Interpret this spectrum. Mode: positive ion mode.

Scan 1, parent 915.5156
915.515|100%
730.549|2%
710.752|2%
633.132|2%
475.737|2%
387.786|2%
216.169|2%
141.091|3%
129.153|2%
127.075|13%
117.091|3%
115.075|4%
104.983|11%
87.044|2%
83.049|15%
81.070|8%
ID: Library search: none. Formula: undetermined. Fragments with one fitting formula: 141.091 C8H13O2+, 127.075 C7H11O2+, 117.091 C6H13O2+, 115.075 C6H11O2+, 87.044 C4H7O2+, 83.049 C5H7O+, 81.070 C6H9+. It comes off at 10.7 min.

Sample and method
Source given for the study: environmental samples
Instrument: Q Exactive
Preparation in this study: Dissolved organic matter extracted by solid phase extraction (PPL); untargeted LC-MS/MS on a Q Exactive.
Setting: coral reef incubation experiment
Extract: solid phase extraction PPL
Material: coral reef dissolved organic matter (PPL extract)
Data set: Coral reef DOM - REACTOME Hawaii 2017
